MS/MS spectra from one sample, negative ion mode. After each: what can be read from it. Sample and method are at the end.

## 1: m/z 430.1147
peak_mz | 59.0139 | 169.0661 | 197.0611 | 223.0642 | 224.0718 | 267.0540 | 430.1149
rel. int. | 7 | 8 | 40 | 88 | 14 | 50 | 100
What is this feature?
Candidate ion formulas, none certain: C21H20NO9-, score 0.79; C22H24NO4S2-, score 0.17. If right, neutral C21H21NO9, [M-H]-. If C21H20NO9-: peaks explained: 224.0718 C14H10NO2-, 197.0611 C13H9O2-, 169.0661 C12H9O-, 59.0139 C2H3O2-. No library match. Energy setting: 27.5.

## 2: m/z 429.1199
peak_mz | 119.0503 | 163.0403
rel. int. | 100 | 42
annotation | C8H7O- | C9H7O3-
Identity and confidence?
Ion formula probably C22H21O9-. Energy setting: 27.5.

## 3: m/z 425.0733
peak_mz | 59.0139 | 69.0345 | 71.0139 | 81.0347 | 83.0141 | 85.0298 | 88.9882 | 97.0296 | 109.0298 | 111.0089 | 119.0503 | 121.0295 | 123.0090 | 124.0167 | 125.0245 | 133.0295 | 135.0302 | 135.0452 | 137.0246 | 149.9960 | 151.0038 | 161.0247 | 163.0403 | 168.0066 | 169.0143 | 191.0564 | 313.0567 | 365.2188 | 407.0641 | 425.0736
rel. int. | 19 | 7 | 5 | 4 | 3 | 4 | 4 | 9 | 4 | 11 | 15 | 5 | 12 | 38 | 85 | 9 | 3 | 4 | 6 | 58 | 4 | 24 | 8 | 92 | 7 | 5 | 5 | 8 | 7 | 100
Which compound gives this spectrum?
Candidate ion formulas, none certain: C18H17O12-, score 0.71. If right, neutral C18H18O12, [M-H]-. If C18H17O12-: peaks explained: 313.0567 C13H13O9-, 191.0564 C7H11O6-, 169.0143 C7H5O5-, 163.0403 C9H7O3-, 161.0247 C9H5O3-, 137.0246 C7H5O3-, 135.0452 C8H7O2-, 133.0295 C8H5O2-, 125.0245 C6H5O3-, 121.0295 C7H5O2-, 119.0503 C8H7O-, 111.0089 C5H3O3-, 109.0298 C6H5O2-, 97.0296 C5H5O2-, 88.9882 C2HO4-, 85.0298 C4H5O2-, 81.0347 C5H5O-, 71.0139 C3H3O2-, 69.0345 C4H5O-, 59.0139 C2H3O2-. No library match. Energy setting: 27.5.

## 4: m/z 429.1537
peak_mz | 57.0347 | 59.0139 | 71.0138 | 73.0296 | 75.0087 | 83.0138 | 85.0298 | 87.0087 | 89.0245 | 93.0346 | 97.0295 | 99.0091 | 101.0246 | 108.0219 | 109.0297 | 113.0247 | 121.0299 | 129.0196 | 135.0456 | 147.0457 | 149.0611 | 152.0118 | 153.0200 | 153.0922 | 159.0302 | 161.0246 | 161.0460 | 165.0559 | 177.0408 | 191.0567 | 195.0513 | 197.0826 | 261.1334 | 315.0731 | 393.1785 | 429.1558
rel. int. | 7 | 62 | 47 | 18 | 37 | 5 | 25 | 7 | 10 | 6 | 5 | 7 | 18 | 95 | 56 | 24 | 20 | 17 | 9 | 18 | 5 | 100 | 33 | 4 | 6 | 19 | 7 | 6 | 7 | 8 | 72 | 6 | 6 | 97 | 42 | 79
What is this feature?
Precursor loses HCl to 393.1785. Low-mass fragments fit 161.0460 C6H9O5-, 159.0302 C6H7O5-, 129.0196 C5H5O4-, 113.0247 C5H5O3-, 109.0297 C6H5O2-, 101.0246 C4H5O3-, 99.0091 C4H3O3-, 93.0346 C6H5O-, 89.0245 C3H5O3-, 87.0087 C3H3O3-, 85.0298 C4H5O2-, 75.0087 C2H3O3-, 73.0296 C3H5O2-, 71.0138 C3H3O2-, 59.0139 C2H3O2-, 57.0347 C3H5O-. Candidate ion formulas, none certain: C16H30O11P-, score 0.47. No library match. Energy setting: 27.5.

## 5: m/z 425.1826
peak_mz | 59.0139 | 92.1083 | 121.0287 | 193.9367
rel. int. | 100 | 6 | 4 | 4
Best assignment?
Low-mass fragments fit 59.0139 C2H3O2-. Candidate ion formulas, none certain: C22H25N4O5-, score 0.28. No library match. Energy setting: 27.5.

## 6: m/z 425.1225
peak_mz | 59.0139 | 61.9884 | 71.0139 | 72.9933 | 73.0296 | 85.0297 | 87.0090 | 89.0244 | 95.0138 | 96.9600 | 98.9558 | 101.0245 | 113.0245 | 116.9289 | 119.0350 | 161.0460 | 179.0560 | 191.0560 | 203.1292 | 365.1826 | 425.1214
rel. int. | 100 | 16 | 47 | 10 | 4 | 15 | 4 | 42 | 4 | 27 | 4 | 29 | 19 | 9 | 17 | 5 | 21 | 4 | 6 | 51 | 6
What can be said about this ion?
Low-mass fragments fit 113.0245 C5H5O3-, 101.0245 C4H5O3-, 89.0244 C3H5O3-, 85.0297 C4H5O2-, 72.9933 C2HO3-, 71.0139 C3H3O2-, 59.0139 C2H3O2-. No formula scored well. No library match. Energy setting: 27.5.

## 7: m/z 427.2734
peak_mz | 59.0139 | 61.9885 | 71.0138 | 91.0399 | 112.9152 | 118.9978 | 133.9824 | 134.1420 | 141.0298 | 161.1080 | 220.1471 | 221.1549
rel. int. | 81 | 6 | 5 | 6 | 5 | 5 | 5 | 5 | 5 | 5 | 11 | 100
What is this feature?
Low-mass fragments fit 91.0399 C3H7O3-, 71.0138 C3H3O2-, 59.0139 C2H3O2-. No formula scored well. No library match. Energy setting: 27.5.

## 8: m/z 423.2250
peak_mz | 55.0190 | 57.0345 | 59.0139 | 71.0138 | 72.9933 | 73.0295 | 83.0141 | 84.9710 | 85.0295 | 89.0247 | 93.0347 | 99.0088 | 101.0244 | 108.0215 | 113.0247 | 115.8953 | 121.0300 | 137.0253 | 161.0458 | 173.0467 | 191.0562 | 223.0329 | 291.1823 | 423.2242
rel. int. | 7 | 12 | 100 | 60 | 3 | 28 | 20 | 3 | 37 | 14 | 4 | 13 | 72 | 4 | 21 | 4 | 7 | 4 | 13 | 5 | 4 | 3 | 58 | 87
annotation | C3H3O- | C3H5O- | C2H3O2- | C3H3O2- | - | C3H5O2- | C4H3O2- | - | C4H5O2- | C3H5O3- | C6H5O- | C4H3O3- | C4H5O3- | - | C5H5O3- | - | C7H5O2- | C7H5O3- | C6H9O5- | C7H9O5- | C7H11O6- | - | C14H27O6- (loss of C5H8O4) | C19H35O10- precursor
Identity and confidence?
Tentatively CCCCCCCCOC1OC(COC2OCC(O)C(O)C2O)C(O)C(O)C1O or a related isomer (C19H36O10, [M-H]-). Energy setting: 27.5.

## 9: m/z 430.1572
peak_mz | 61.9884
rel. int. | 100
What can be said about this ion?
Candidate ion formulas, none certain: C15H28NO13-, score 0.73. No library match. Energy setting: 27.5.

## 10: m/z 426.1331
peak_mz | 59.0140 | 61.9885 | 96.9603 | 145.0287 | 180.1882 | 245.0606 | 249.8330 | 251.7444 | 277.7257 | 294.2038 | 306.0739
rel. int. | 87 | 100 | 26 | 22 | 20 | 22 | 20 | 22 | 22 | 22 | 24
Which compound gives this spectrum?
Low-mass fragments fit 59.0140 C2H3O2-. Candidate ion formulas, none certain: C18H24N3O7S-, score 0.13. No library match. Energy setting: 27.5.

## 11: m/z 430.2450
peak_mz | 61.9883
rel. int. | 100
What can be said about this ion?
Ion formula probably C21H36NO8-. Energy setting: 27.5.

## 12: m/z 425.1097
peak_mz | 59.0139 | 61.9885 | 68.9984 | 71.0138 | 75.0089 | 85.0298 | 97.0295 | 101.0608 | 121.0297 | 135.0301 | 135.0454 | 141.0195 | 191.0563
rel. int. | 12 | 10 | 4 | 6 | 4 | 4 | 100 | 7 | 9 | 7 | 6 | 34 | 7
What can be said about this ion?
Candidate ion formulas, none certain: C19H21O11-, score 0.67; C20H17N4O7-, score 0.31. If right, neutral C19H22O11, [M-H]-. If C19H21O11-: assigned ions: 191.0563 C7H11O6-, 141.0195 C6H5O4-, 135.0454 C8H7O2-, 135.0301 C4H7O5-, 121.0297 C7H5O2-, 101.0608 C5H9O2-, 97.0295 C5H5O2-, 71.0138 C3H3O2-, 59.0139 C2H3O2-. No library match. Energy setting: 27.5.

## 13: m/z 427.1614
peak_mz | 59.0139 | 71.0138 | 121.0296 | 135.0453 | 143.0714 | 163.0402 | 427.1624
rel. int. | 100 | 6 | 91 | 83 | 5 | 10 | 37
annotation | C2H3O2- | C3H3O2- | C7H5O2- | C8H7O2- | C7H11O3- | C9H7O3- | C20H27O10- precursor
What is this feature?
C20H27O10-; most likely C20H28O10 as [M-H]-. No structure assigned. Energy setting: 27.5.

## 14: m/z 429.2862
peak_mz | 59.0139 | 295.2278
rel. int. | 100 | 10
annotation | C2H3O2- | C18H31O3- (loss of C5H10O4)
Which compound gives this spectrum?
Ion formula probably C23H41O7-. Energy setting: 27.5.

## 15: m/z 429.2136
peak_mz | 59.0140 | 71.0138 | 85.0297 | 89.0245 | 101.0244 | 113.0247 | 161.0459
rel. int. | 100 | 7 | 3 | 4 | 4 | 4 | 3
annotation | C2H3O2- | C3H3O2- | - | C3H5O3- | - | - | -
Annotation?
C21H33O9-; most likely C21H34O9 as [M-H]-. No structure assigned. Energy setting: 27.5.

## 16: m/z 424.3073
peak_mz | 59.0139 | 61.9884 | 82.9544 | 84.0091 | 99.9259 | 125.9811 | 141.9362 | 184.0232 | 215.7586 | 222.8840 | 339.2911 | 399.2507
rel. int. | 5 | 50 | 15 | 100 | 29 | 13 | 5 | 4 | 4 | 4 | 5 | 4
annotation | C2H3O2- | - | - | C3H2NO2- | - | - | - | - | - | - | C21H39O3- (loss of C3H3NO2) | -
What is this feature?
Ion formula probably C24H42NO5-. Energy setting: 27.5.

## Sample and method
Organism listed for the study: Prunus persica
Instrument: Q Exactive
Data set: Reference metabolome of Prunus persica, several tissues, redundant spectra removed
